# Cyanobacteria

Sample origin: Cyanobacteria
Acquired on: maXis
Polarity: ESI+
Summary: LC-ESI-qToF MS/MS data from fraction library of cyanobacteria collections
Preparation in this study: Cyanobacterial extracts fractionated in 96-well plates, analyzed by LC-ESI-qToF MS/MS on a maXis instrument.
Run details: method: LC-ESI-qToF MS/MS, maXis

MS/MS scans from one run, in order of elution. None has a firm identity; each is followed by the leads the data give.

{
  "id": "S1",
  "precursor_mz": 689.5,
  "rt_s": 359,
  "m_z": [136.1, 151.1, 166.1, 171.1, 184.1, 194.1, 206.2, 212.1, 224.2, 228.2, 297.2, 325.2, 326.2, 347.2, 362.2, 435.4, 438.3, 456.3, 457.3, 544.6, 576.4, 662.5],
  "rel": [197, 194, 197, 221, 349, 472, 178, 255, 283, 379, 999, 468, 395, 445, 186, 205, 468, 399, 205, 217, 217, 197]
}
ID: Likely formula C37H60N4O8 ([M+H]+, ion C37H61N4O8+). Another ion of the same compound would help confirm this.

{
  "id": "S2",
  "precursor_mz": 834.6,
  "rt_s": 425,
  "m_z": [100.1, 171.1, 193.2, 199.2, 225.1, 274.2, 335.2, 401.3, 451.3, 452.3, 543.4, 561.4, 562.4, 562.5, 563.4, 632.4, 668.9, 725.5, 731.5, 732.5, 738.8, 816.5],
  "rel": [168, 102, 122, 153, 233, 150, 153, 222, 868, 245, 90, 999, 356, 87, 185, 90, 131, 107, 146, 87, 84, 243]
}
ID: Best ion formula, uncertain: C44H76N5O10+. This scan alone may not settle the call.

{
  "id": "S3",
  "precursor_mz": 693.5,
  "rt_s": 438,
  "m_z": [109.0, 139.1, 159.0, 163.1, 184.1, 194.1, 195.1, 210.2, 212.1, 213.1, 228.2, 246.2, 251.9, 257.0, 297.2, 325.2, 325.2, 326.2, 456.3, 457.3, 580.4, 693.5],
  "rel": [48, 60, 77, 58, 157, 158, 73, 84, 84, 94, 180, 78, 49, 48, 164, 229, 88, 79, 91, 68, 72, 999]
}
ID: Best ion formula, uncertain: C37H65N4O8+. Another ion of the same compound would help confirm this.

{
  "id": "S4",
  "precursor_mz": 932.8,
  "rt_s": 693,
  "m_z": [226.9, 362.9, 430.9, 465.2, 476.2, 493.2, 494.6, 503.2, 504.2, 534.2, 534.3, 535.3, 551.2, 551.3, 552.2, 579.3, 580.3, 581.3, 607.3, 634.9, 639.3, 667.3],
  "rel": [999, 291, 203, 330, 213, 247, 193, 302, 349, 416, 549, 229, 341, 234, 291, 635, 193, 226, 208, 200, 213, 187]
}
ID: Best ion formula, uncertain: C58H103NNaO6+. Another ion of the same compound would help confirm this.
